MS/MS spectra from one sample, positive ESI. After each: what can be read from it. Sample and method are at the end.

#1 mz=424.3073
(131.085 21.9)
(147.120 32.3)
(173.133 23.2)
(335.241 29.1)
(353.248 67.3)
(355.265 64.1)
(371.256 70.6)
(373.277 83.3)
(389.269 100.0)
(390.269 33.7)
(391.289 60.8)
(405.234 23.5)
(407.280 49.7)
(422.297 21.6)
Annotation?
Best ion formula, uncertain: C24H42NO5+. tR 5.3 min.

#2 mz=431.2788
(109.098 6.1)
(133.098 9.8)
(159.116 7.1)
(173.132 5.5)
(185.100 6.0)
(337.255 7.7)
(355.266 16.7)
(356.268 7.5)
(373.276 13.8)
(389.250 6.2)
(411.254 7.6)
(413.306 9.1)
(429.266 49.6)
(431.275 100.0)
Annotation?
Composition C24H40NaO5+; not identified further. A better scan would help confirm this. tR 5.3 min.

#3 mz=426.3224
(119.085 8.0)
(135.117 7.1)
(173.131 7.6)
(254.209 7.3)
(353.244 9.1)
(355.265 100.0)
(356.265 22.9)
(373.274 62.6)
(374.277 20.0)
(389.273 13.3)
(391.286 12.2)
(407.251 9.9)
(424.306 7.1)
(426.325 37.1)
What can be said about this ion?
[M+NH4]+ of C24H40O5; a weak lead is cholic acid, CC(CCC(=O)O)C1CCC2C3C(O)CC4CC(O)CCC4(C)C3CC(O)C12C or something close to it. Likely class: Steroids and steroid derivatives. A better scan would help confirm this. Confidence 0.52. tR 5.3 min.
Possible structures for C24H40O5 [M+NH4]+ (probability): cholic acid, CC(CCC(=O)O)C1CCC2C3C(O)CC4CC(O)CCC4(C)C3CC(O)C12C 32%; 1,3,12-Trihydroxycholan-24-oic acid, CC(CCC(=O)O)C1CCC2C3CCC4CC(O)CC(O)C4(C)C3CC(O)C12C 7%; 1beta,3alpha,7alpha-Trihydroxy-5beta-cholan-24-oic Acid, CC(CCC(=O)O)C1CCC2C3C(O)CC4CC(O)CC(O)C4(C)C3CCC12C 4%; other 57%
Fragment ions: 119.085 C9H11+; 135.117 C10H15+; 355.265 C24H35O2+ (loss of H9NO3); 373.274 C24H37O3+ (loss of 2 H2O + NH3); 391.286 C24H39O4+ (loss of H2O + NH3); 426.325 precursor

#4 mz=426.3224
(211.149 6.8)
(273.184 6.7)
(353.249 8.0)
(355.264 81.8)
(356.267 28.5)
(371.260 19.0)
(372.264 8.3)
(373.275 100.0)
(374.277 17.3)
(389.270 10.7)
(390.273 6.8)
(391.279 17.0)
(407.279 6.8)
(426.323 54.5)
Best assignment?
[M+NH4]+ of C24H40O5; a weak lead is cholic acid, CC(CCC(=O)O)C1CCC2C3C(O)CC4CC(O)CCC4(C)C3CC(O)C12C or something close to it. Likely class: Steroids and steroid derivatives. A better scan would help confirm this. Confidence 0.52. tR 5.3 min.
Possible structures for C24H40O5 [M+NH4]+ (probability): cholic acid, CC(CCC(=O)O)C1CCC2C3C(O)CC4CC(O)CCC4(C)C3CC(O)C12C 18%; 1,3,12-Trihydroxycholan-24-oic acid, CC(CCC(=O)O)C1CCC2C3CCC4CC(O)CC(O)C4(C)C3CC(O)C12C 7%; 1beta,3alpha,7alpha-Trihydroxy-5beta-cholan-24-oic Acid, CC(CCC(=O)O)C1CCC2C3C(O)CC4CC(O)CC(O)C4(C)C3CCC12C 7%; avicholic acid, CC(CCC(=O)O)C1C(O)CC2C3C(O)CC4CC(O)CCC4(C)C3CCC21C 3%; other 65%
Fragment ions: 211.149 C16H19+; 355.264 C24H35O2+ (loss of H9NO3); 373.275 C24H37O3+ (loss of 2 H2O + NH3); 426.323 precursor

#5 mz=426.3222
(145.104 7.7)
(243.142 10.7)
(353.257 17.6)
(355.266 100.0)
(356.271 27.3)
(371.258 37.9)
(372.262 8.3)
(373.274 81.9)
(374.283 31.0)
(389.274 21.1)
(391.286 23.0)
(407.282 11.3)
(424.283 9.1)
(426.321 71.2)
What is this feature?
[M+NH4]+ of C24H40O5; probably cholic acid, CC(CCC(=O)O)C1CCC2C3C(O)CC4CC(O)CCC4(C)C3CC(O)C12C or a near isomer. Likely class: Steroids and steroid derivatives. Confidence 0.76. tR 5.4 min.
Possible structures for C24H40O5 [M+NH4]+ (probability): cholic acid, CC(CCC(=O)O)C1CCC2C3C(O)CC4CC(O)CCC4(C)C3CC(O)C12C 14%; Muricholic acid, CC(CCC(=O)O)C1CCC2C3C(O)C(O)C4CC(O)CCC4(C)C3CCC12C 6%; 1,3,12-Trihydroxycholan-24-oic acid, CC(CCC(=O)O)C1CCC2C3CCC4CC(O)CC(O)C4(C)C3CC(O)C12C 4%; other 76%
Fragment ions: 355.266 C24H35O2+ (loss of H9NO3); 373.274 C24H37O3+ (loss of 2 H2O + NH3); 391.286 C24H39O4+ (loss of H2O + NH3); 426.321 precursor

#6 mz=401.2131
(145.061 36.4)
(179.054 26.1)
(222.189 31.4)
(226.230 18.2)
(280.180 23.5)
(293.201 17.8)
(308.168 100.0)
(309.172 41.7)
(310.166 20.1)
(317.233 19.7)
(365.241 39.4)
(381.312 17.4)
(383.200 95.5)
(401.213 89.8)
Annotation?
Best ion formula, uncertain: C19H33N2O5S+. A better scan would help confirm this. Confidence 0.72. tR 5.4 min.
Fragment ions: 145.061 C5H9N2O3+; 179.054 C10H11OS+; 308.168 C17H26NO2S+ (loss of C2H7NO3); 310.166 C16H24NO5+ (loss of C3H9NS); 383.200 C19H31N2O4S+ (loss of H2O); 401.213 precursor

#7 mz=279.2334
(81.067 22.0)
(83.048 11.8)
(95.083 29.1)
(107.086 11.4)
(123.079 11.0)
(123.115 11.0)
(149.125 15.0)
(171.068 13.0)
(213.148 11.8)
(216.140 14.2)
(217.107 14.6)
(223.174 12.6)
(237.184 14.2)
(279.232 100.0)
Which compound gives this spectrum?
Composition C18H31O2+; not identified further. A better scan would help confirm this. tR 5.4 min.

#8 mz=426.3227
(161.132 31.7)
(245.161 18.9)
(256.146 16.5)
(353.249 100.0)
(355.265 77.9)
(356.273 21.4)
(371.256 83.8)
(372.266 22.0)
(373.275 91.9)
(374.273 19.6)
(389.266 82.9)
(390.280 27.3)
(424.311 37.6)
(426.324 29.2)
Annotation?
Best ion formula, uncertain: C24H44NO5+. Some main peaks are unassigned, so the spectrum may be mixed. tR 5.4 min.

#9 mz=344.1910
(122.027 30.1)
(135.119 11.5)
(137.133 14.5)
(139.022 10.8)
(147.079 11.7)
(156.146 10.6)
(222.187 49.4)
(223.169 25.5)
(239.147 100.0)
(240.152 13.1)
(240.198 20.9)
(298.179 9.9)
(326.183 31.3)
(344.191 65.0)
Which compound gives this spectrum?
Likely formula C17H29NO4S ([M+H]+, ion C17H30NO4S+). A better scan would help confirm this. Confidence 0.72. tR 5.4 min.
Fragment ions: 122.027 C3H8NO2S+; 137.133 C10H17+; 139.022 C7H7OS+; 222.187 C14H24NO+; 223.169 C14H23O2+; 239.147 C14H23OS+; 240.198 C14H26NO2+; 344.191 precursor

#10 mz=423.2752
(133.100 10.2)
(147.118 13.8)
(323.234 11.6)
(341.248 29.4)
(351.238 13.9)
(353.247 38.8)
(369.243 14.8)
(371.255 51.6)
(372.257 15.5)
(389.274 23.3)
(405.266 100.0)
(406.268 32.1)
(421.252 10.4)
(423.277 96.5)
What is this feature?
Composition C24H39O6+; not identified further. A better scan would help confirm this. tR 5.5 min.

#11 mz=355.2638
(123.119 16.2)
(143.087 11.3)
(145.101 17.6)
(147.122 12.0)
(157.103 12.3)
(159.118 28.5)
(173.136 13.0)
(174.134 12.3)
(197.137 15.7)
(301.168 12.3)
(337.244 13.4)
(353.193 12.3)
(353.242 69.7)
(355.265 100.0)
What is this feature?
Best ion formula, uncertain: C24H35O2+. tR 5.5 min.

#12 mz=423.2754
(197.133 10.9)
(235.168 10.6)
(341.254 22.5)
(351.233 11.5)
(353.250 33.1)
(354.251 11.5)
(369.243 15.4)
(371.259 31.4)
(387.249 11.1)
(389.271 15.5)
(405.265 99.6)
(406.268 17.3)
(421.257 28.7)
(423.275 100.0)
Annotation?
Best ion formula, uncertain: C24H39O6+. tR 5.5 min.

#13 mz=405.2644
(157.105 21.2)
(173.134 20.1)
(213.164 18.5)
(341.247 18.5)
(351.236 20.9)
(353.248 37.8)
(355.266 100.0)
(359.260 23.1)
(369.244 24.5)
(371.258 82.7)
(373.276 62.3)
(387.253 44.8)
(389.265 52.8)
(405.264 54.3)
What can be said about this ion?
Composition C24H37O5+; not identified further. tR 5.5 min.

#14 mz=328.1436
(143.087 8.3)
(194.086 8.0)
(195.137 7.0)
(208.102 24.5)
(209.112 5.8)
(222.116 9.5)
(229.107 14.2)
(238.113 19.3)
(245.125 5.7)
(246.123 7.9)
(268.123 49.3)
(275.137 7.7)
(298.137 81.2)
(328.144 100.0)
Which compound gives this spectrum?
Mass differences fit C2H4O2 to 268.123. Low-mass fragments fit 143.087 C11H11+. No confident formula. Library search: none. tR 5.5 min.

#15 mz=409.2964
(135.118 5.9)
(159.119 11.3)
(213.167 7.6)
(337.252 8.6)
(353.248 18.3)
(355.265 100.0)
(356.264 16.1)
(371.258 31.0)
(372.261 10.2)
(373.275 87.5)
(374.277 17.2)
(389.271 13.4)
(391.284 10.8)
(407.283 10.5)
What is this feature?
[M+H]+ of C24H40O5; probably Muricholic acid, CC(CCC(=O)O)C1CCC2C3C(O)C(O)C4CC(O)CCC4(C)C3CCC12C or a near isomer. Likely class: Steroids and steroid derivatives. Confidence 0.80. tR 5.5 min.
Possible structures for C24H40O5 [M+H]+ (probability): Muricholic acid, CC(CCC(=O)O)C1CCC2C3C(O)C(O)C4CC(O)CCC4(C)C3CCC12C 18%; 3alpha,11beta,12beta-Trihydroxy-5beta-cholan-24-oic Acid, CC(CCC(=O)O)C1CCC2C3CCC4CC(O)CCC4(C)C3C(O)C(O)C12C 4%; 3beta,5alpha,6beta-Trihydroxycholan-24-oic Acid, CC(CCC(=O)O)C1CCC2C3CC(O)C4(O)CC(O)CCC4(C)C3CCC12C 3%; other 75%
Fragment ions: 135.118 C10H15+; 337.252 C24H33O+ (loss of H8O4); 355.265 C24H35O2+ (loss of 3 H2O); 373.275 C24H37O3+ (loss of 2 H2O); 391.284 C24H39O4+ (loss of H2O)

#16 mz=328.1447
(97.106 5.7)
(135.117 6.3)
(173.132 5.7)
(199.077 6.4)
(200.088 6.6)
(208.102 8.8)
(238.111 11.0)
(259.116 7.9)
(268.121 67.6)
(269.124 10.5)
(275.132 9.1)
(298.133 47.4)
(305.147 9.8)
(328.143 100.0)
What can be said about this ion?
Mass differences fit CH2O to 298.133. No confident formula. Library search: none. tR 5.5 min.

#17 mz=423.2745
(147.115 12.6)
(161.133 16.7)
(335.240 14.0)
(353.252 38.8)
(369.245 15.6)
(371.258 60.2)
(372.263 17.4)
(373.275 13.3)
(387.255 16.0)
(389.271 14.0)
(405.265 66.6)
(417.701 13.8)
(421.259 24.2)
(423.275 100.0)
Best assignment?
Best ion formula, uncertain: C24H39O6+. A better scan would help confirm this. tR 5.5 min.

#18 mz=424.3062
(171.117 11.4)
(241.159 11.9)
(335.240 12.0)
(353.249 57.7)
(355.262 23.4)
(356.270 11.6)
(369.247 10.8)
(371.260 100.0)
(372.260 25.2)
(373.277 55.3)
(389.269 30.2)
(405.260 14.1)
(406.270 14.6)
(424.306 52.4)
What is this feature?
[M+NH4]+ of C24H38O5; best candidate, uncertain: 3-alpha-7-beta-12-keto, CC(CCC(=O)O)C1CCC2C3C(O)CC4CC(O)CCC4(C)C3CC(=O)C12C. Likely class: Steroids and steroid derivatives. Confidence 0.52. tR 5.6 min.
Possible structures for C24H38O5 [M+NH4]+ (probability): 3-alpha-7-beta-12-keto, CC(CCC(=O)O)C1CCC2C3C(O)CC4CC(O)CCC4(C)C3CC(=O)C12C 52%; CC(CCC(=O)O)C1CCC2C3CCC4CC(O)CC(=O)C4(C)C3CC(O)C12C 5%; other 43%
Fragment ions: 171.117 C13H15+; 335.240 C24H31O+ (loss of H11NO4); 353.249 C24H33O2+ (loss of H9NO3); 371.260 C24H35O3+ (loss of 2 H2O + NH3); 389.269 C24H37O4+ (loss of H2O + NH3); 424.306 precursor

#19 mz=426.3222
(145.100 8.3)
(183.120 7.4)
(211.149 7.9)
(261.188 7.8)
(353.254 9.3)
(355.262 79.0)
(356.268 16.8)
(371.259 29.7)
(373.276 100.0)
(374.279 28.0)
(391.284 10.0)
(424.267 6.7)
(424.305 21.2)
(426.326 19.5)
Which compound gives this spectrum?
[M+NH4]+ of C24H40O5; probably cholic acid, CC(CCC(=O)O)C1CCC2C3C(O)CC4CC(O)CCC4(C)C3CC(O)C12C or a near isomer. Likely class: Steroids and steroid derivatives. A better scan would help confirm this. Confidence 0.74. tR 5.6 min.
Possible structures for C24H40O5 [M+NH4]+ (probability): cholic acid, CC(CCC(=O)O)C1CCC2C3C(O)CC4CC(O)CCC4(C)C3CC(O)C12C 13%; Muricholic acid, CC(CCC(=O)O)C1CCC2C3C(O)C(O)C4CC(O)CCC4(C)C3CCC12C 5%; 1,3,12-Trihydroxycholan-24-oic acid, CC(CCC(=O)O)C1CCC2C3CCC4CC(O)CC(O)C4(C)C3CC(O)C12C 4%; other 78%
Fragment ions: 211.149 C16H19+; 355.262 C24H35O2+ (loss of H9NO3); 373.276 C24H37O3+ (loss of 2 H2O + NH3); 391.284 C24H39O4+ (loss of H2O + NH3); 426.326 precursor

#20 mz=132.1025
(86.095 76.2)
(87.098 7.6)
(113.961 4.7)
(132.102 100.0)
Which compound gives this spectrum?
Composition C6H14NO2+; not identified further. A better scan would help confirm this. tR 5.7 min.

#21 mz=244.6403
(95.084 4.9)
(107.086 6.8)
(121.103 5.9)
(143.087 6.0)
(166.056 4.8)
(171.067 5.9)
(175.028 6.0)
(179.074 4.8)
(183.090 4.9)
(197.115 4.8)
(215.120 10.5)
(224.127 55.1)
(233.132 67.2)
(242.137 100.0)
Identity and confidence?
No confident formula. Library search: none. tR 5.7 min.

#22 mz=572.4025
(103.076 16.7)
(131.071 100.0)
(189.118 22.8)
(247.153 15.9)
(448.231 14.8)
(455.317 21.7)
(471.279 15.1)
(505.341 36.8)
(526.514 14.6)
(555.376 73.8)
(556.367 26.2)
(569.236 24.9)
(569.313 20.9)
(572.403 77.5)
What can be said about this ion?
Composition C27H58NO11+; not identified further. A better scan would help confirm this. Confidence 0.97. tR 5.8 min.
Fragment ions: 103.076 C5H11O2+; 131.071 C6H11O3+; 247.153 C12H23O5+; 471.279 C21H43O11+; 505.341 C26H49O9+ (loss of CH9NO2); 555.376 C27H55O11+ (loss of NH3); 556.367 C26H54NO11+ (loss of CH4); 572.403 precursor

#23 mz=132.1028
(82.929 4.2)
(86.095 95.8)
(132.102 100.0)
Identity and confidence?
Composition C6H14NO2+; not identified further. A better scan would help confirm this. tR 5.8 min.

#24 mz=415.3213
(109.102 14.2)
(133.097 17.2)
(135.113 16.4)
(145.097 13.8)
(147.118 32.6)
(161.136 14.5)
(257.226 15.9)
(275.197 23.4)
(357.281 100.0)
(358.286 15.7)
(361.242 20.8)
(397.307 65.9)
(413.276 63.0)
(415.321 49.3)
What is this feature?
Composition C27H43O3+; not identified further. tR 5.8 min.

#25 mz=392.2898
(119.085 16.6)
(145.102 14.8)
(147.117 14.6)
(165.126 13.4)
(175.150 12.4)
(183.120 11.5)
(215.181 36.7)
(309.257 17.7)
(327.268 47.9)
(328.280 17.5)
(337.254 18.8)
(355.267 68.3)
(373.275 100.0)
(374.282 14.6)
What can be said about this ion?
Mass differences fit H2O to 374.282. Low-mass fragments fit 147.117 C11H15+, 145.102 C11H13+. No confident formula. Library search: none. tR 5.8 min.

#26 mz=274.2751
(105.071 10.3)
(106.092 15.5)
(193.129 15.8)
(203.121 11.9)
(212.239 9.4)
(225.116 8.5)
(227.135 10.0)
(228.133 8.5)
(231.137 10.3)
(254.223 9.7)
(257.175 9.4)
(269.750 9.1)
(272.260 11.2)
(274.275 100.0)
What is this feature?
Best ion formula, uncertain: C16H36NO2+. tR 5.8 min.

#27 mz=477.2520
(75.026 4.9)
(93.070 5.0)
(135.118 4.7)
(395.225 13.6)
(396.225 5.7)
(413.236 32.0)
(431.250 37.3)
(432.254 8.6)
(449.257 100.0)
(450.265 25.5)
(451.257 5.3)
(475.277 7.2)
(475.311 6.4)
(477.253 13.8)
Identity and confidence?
Mass differences fit CO to 449.257, CH2O2 to 431.250, CH2O2 + H2O to 413.236. Low-mass fragments fit 93.070 C7H9+. No confident formula. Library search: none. tR 5.9 min.

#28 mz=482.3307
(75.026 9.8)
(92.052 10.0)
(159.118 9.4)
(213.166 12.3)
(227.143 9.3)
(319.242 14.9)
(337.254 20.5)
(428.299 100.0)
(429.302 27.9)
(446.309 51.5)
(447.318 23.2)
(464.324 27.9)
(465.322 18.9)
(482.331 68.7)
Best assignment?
[M+H]+ of C27H47NO4S; a weak lead is CSCCNC(=O)CCC(C)C1CCC2C3C(O)CC4CC(O)CCC4(C)C3CC(O)C12C or something close to it. Likely class: Steroids and steroid derivatives. Confidence 0.52. tR 5.9 min.
Possible structures for C27H47NO4S [M+H]+ (probability): CSCCNC(=O)CCC(C)C1CCC2C3C(O)CC4CC(O)CCC4(C)C3CC(O)C12C 41%; CSCCNC(=O)CCC(C)C1CCC2C3C(O)C(O)C4CC(O)CCC4(C)C3CCC12C 12%; other 47%
Fragment ions: 75.026 C3H7S+; 159.118 C12H15+; 213.166 C16H21+; 227.143 C16H19O+; 319.242 C24H31+; 337.254 C24H33O+; 428.299 C27H42NOS+ (loss of 3 H2O); 446.309 C27H44NO2S+ (loss of 2 H2O); 464.324 C27H46NO3S+ (loss of H2O); 482.331 precursor

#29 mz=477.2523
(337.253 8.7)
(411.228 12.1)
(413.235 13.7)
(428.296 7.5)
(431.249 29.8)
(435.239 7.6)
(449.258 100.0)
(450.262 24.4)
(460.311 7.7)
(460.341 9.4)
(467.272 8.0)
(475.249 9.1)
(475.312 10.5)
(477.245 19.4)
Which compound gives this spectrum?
Mass differences fit CO to 449.258, CH2O2 to 431.249, CH2O2 + H2O to 413.235. No confident formula. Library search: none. tR 5.9 min.

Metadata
Species: Mus musculus
MS platform: maXis
Preparation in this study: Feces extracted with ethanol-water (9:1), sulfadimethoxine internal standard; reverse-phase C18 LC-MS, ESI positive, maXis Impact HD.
Sample: material: feces; genotype: Cd8a knockout; extract: ethanol-water (9:1); antibiotics: none; treatment: high-fat diet; strain: C57Bl/6; time: 11 months; health: NASH, HCC, CD8KO; method: reverse phase C18, ESI positive, maXis Impact HD
Dataset: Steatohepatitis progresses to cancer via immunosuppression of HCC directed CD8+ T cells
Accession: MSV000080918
